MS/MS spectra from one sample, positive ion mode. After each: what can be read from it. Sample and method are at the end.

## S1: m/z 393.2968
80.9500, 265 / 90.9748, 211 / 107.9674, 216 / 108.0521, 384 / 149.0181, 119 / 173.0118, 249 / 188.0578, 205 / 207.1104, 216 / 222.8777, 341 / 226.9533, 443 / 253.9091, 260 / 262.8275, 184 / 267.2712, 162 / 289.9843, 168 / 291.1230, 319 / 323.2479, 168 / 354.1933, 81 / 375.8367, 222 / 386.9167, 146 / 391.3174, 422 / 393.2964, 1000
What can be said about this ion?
Best ion formula, uncertain: C22H42NaO4+. This ion alone may not settle the call. Much of the strong signal is not assigned to this ion. Eluted at 529 s.

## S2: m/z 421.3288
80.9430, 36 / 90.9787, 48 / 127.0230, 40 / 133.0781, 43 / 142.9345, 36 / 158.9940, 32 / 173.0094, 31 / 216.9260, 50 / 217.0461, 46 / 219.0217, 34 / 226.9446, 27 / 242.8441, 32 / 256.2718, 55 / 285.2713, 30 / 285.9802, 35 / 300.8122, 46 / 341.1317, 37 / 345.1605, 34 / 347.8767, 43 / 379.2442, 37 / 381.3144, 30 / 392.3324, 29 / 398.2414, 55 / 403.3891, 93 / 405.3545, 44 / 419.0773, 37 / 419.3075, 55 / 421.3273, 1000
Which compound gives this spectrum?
Best ion formula, uncertain: C24H46NaO4+. This ion alone may not settle the call. Eluted at 536 s.

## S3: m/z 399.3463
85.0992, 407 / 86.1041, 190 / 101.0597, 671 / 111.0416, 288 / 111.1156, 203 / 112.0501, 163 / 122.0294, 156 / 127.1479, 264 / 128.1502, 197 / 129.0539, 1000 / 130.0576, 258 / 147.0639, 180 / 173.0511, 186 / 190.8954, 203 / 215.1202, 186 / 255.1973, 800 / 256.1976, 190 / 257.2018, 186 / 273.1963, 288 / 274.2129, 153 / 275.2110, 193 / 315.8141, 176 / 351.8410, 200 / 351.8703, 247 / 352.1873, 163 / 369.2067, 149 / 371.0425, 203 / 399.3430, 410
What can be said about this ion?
Best ion formula, uncertain: C24H47O4+. Much of the strong signal is not assigned to this ion. Eluted at 540 s.

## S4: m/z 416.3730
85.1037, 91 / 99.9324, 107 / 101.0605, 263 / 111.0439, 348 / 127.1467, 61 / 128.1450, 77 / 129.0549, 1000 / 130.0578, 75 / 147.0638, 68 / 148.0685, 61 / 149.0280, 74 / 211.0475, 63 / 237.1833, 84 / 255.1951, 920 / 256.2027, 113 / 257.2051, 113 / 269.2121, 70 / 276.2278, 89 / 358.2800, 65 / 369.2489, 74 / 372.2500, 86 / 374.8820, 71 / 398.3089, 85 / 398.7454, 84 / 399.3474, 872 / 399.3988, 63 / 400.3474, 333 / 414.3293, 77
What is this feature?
Best ion formula, uncertain: C24H50NO4+. Eluted at 543 s.
Annotated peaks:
  101.0605 C5H9O2+
  111.0439 C6H7O2+
  127.1467 C9H19+
  129.0549 C6H9O3+
  147.0638 C6H11O4+
  399.3474 C24H47O4+ (loss of NH3)

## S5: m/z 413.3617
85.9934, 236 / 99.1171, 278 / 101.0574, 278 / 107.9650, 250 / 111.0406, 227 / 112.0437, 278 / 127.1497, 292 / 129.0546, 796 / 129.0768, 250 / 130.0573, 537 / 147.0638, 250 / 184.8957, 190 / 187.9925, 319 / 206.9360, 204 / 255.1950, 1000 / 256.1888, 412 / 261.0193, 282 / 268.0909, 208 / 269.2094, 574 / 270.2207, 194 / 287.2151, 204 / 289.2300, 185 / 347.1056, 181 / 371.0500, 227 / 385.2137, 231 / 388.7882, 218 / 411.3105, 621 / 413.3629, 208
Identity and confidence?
Best ion formula, uncertain: C25H49O4+. Much of the strong signal is not assigned to this ion. Eluted at 556 s.

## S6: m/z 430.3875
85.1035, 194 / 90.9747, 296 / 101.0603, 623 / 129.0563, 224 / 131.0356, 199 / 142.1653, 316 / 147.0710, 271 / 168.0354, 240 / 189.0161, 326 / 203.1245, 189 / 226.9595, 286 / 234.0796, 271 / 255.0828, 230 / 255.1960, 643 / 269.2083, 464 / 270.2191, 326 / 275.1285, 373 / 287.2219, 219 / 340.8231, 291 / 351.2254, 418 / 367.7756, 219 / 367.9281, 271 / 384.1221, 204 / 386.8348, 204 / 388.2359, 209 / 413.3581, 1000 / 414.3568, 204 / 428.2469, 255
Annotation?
Mass differences fit NH3 to 413.3581. Eluted at 557 s.

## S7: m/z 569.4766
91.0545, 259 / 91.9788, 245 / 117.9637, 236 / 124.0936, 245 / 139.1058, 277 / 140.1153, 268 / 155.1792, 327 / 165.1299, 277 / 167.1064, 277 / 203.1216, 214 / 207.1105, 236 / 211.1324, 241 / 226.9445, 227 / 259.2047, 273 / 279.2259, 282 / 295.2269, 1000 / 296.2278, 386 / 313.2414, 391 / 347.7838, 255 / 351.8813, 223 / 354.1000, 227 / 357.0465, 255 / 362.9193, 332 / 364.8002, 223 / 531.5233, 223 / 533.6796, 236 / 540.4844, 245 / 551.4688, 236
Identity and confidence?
Small ions: 155.1792 C11H23+, 91.0545 C7H7+. Possible markers: 91.0545 (benzyl or tropylium). Eluted at 560 s.

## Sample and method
Species named by the depositors: Homo sapiens
MS platform: maXis
Preparation in this study: Products extracted in 50:50 ethanol/water, dried, resuspended with internal standards (fluconazole, amitriptyline); UPLC C18 column, maXis Q-TOF, positive ESI, data-dependent MS/MS, m/z 80-2000.
Method: UPLC-Q-TOF maXis positive mode
Material: personal beauty product
Project: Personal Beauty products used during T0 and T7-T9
